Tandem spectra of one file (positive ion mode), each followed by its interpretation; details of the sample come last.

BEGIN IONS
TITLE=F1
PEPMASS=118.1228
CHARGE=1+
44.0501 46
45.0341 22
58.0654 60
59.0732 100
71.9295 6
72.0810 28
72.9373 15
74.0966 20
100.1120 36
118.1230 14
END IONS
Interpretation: [M+H]+ of C6H15NO, probably N,N-Diethylethanolamine, CCN(CC)CCO. Confidence 0.79.
Peaks:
- 118.1230 C6H16NO+ (precursor)
- 100.1120 C6H14N+
- 74.0966 C4H12N+
- 72.0810 C4H10N+
- 58.0654 C3H8N+
- 45.0341 C2H5O+
- 44.0501 C2H6N+
Structure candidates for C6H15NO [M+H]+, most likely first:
- N,N-Diethylethanolamine, CCN(CC)CCO (79%)
- other (21%)

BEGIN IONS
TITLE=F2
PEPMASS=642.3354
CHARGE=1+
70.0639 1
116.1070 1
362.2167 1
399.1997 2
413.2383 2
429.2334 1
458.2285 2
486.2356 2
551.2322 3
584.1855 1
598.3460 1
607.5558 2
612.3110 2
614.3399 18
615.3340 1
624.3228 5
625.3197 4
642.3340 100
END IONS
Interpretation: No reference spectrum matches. No confident formula. Neutral losses: H2O to 624.3228, CO to 614.3399. Fragments with one fitting formula: 116.1070 C6H14NO+.

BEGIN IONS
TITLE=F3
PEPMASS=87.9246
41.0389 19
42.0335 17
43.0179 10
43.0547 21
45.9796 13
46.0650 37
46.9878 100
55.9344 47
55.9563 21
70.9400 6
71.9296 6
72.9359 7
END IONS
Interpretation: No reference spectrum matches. No confident formula.

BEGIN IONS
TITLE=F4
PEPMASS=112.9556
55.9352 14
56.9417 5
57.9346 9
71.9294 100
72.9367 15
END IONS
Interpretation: Reads as inorganic or metal-containing ion. Confidence 0.80.

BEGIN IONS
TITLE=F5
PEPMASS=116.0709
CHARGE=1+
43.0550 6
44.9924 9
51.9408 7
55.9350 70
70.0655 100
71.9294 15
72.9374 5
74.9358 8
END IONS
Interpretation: [M+H]+ of C5H9NO2, probably Proline, O=C(O)C1CCCN1. Confidence 0.79.
Peaks:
- 70.0655 C4H8N+ pyrrolinium (proline/pyrrolidine immonium)
- 43.0550 C3H7+
Structure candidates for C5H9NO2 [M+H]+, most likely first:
- Proline, O=C(O)C1CCCN1 (79%)
- other (21%)

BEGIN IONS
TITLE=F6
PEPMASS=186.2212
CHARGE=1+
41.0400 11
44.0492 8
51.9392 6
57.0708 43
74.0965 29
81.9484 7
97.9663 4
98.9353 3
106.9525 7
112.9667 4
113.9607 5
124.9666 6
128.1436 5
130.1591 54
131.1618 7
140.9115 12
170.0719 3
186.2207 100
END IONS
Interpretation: Ion formula probably C12H28N+. The call may need more than this one scan.

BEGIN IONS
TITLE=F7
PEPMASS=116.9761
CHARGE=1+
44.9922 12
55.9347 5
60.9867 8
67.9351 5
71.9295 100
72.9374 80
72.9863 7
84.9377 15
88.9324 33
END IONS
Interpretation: Reads as inorganic or metal-containing ion. Confidence 0.80.

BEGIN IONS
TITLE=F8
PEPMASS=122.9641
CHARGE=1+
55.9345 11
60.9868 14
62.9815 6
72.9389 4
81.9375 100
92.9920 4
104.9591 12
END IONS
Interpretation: Reads as inorganic or metal-containing ion. Confidence 0.80.

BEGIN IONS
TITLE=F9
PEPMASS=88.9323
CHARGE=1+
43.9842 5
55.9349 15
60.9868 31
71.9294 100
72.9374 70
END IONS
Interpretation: Reads as inorganic or metal-containing ion. Confidence 0.80.

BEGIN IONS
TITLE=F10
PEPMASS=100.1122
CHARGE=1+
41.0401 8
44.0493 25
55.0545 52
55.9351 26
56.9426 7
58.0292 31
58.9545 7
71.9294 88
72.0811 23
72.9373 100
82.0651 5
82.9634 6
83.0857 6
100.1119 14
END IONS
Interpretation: Likely formula C6H13N ([M+H]+, ion C6H14N+). Some main peaks are unassigned, so the spectrum may be mixed.

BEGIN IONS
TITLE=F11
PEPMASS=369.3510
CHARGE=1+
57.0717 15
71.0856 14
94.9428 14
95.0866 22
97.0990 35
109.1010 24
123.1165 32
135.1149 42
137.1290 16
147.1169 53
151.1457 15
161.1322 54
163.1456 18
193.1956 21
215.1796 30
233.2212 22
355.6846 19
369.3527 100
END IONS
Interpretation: Ion formula C27H45+; adduct and structure open.

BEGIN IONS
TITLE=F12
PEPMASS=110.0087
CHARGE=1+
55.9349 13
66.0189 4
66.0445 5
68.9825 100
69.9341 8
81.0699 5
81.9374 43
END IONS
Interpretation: Reads as inorganic or metal-containing ion. Confidence 0.80.

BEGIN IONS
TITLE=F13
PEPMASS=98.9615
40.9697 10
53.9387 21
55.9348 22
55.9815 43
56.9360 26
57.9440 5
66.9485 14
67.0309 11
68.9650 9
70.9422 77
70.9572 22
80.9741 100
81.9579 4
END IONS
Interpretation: Reads as inorganic or metal-containing ion. Confidence 0.80.

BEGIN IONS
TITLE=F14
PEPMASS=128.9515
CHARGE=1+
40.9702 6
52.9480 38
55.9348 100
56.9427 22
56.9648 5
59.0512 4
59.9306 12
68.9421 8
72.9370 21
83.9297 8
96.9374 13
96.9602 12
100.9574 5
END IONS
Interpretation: Reads as inorganic or metal-containing ion. Confidence 0.80.

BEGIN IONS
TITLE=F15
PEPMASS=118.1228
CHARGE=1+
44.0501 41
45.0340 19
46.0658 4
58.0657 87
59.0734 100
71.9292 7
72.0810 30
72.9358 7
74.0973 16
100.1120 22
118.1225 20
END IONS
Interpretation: [M+H]+ of C6H15NO, probably N,N-Diethylethanolamine, CCN(CC)CCO. Confidence 0.80.
Peaks:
- 118.1225 C6H16NO+ (precursor)
- 100.1120 C6H14N+
- 74.0973 C4H12N+
- 72.0810 C4H10N+
- 58.0657 C3H8N+
- 46.0658 C2H8N+
- 45.0340 C2H5O+
- 44.0501 C2H6N+
Structure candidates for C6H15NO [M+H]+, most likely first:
- N,N-Diethylethanolamine, CCN(CC)CCO (80%)
- other (20%)

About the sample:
Species: Homo sapiens
Instrument: 6545 Q-TOF LC/MS
Study: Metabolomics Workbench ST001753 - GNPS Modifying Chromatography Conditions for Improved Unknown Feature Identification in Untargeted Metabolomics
